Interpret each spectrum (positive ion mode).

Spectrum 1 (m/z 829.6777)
59.061 12 C2H7N2+
60.082 3
71.074 1
86.097 17 C5H12N+
88.113 1
104.107 3
125.000 11 C2H6O4P+
184.073 100
185.077 3
198.090 1
829.686 5 C47H94N2O7P+ (precursor)
Call: Tentative composition C47H94N2O7P+. Confidence 0.64. Observed at 10.8 min.

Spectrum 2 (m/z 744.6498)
59.061 100
81.071 18 C6H9+
91.929 14
95.086 23 C7H11+
109.101 14 C8H13+
135.117 12 C10H15+
147.117 18 C11H15+
149.133 7 C11H17+
161.133 12 C12H17+
184.074 14
367.337 22 C27H43+
369.351 94 C27H45+
370.356 21
377.228 20
Call: Likely formula C47H82O5 ([M+NH4]+, ion C47H86NO5+). This scan alone may not settle the call. Confidence 0.71. Observed at 10.8 min.

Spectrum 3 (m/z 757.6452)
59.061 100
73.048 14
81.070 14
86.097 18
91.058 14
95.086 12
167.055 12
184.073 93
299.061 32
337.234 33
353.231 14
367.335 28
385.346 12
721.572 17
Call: Small ions: 95.086 C7H11+, 86.097 C5H12N+, 81.070 C6H9+, 59.061 C2H7N2+. Observed at 10.8 min.

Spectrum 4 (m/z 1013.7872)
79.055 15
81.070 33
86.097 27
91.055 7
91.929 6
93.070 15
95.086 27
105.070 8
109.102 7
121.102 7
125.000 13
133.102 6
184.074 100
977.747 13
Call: Small ions: 133.102 C10H13+, 121.102 C9H13+, 109.102 C8H13+, 105.070 C8H9+, 95.086 C7H11+, 93.070 C7H9+, 91.055 C7H7+, 86.097 C5H12N+, 81.070 C6H9+, 79.055 C6H7+. Observed at 10.8 min.

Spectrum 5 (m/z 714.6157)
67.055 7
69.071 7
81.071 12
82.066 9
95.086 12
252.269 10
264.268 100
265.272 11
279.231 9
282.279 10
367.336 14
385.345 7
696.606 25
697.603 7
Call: Precursor loses H2O to 696.606. Small ions: 95.086 C7H11+, 82.066 C5H8N+, 81.071 C6H9+, 69.071 C5H9+, 67.055 C5H7+. Observed at 10.8 min.

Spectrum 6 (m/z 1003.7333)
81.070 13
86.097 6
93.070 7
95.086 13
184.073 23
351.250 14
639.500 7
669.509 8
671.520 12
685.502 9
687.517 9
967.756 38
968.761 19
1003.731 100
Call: Precursor loses HCl to 967.756. Small ions: 95.086 C7H11+, 93.070 C7H9+, 86.097 C5H12N+, 81.070 C6H9+. Observed at 10.8 min.

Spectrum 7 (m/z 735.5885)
59.061 7
74.097 20
81.070 11 C6H9+
95.086 12 C7H11+
109.102 8 C8H13+
159.117 8 C12H15+
184.074 6
351.251 52 C19H36NaO4+
352.253 8
367.335 17
368.338 6
385.346 33
386.350 14
735.589 100 C46H80NaO5+ (precursor)
Call: Tentative composition C46H80NaO5+. Confidence 0.59. Observed at 10.8 min.

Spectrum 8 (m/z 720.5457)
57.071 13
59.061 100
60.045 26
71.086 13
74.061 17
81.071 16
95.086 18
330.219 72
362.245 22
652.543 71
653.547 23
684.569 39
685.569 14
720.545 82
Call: Precursor loses HCl to 684.569. Small ions: 95.086 C7H11+, 81.071 C6H9+, 74.061 C3H8NO+, 71.086 C5H11+, 60.045 C2H6NO+, 59.061 C2H7N2+, 57.071 C4H9+. Observed at 10.8 min.

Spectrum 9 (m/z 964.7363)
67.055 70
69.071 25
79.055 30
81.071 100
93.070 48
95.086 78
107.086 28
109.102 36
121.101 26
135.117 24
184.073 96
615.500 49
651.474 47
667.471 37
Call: Small ions: 135.117 C10H15+, 121.101 C9H13+, 109.102 C8H13+, 107.086 C8H11+, 95.086 C7H11+, 93.070 C7H9+, 81.071 C6H9+, 79.055 C6H7+, 69.071 C5H9+, 67.055 C5H7+. Observed at 10.8 min.

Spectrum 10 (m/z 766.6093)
60.045 41 C2H6NO+
81.071 59 C6H9+
95.086 57 C7H11+
102.128 56 C6H16N+
279.232 60
330.220 100
367.336 44
403.312 40
652.544 81
653.546 41
684.569 37
720.547 91
721.549 84 C41H79NaO6P+
722.544 91 C40H78NNaO6P+
Call: Tentative composition C43H86NNaO6P+. This ion alone may not settle the call. Confidence 0.78. Observed at 10.8 min.

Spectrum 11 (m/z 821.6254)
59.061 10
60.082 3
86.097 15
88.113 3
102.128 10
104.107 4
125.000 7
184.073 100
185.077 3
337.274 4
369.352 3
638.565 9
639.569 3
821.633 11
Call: Small ions: 102.128 C6H16N+, 86.097 C5H12N+, 59.061 C2H7N2+. Observed at 10.8 min.

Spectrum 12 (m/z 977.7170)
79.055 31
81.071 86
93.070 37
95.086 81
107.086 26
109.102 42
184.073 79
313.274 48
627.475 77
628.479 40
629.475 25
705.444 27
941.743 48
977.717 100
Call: Precursor loses HCl to 941.743. Small ions: 109.102 C8H13+, 107.086 C8H11+, 95.086 C7H11+, 93.070 C7H9+, 81.071 C6H9+, 79.055 C6H7+. Observed at 10.8 min.

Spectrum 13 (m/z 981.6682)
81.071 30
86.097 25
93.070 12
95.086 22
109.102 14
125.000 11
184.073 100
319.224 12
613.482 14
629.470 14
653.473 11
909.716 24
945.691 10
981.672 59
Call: Precursor loses HCl to 945.691. Small ions: 109.102 C8H13+, 95.086 C7H11+, 93.070 C7H9+, 86.097 C5H12N+, 81.071 C6H9+. Observed at 10.9 min.

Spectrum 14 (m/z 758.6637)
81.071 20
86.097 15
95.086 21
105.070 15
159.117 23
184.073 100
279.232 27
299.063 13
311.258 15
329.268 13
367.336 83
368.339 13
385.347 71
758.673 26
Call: Small ions: 105.070 C8H9+, 95.086 C7H11+, 86.097 C5H12N+, 81.071 C6H9+. Observed at 10.9 min.

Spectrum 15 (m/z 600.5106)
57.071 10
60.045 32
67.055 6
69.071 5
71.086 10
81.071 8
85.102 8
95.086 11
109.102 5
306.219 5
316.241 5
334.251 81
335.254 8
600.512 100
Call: Small ions: 109.102 C8H13+, 95.086 C7H11+, 85.102 C6H13+, 81.071 C6H9+, 71.086 C5H11+, 69.071 C5H9+, 67.055 C5H7+, 60.045 C2H6NO+, 57.071 C4H9+. Tentative formulas, best first: C35H71NO4P+ 0.18. Observed at 10.9 min.

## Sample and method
Species: Homo sapiens
Sample: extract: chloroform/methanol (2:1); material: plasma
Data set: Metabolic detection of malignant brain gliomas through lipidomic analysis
Tags: Malignant brain gliomas, Lipidomics
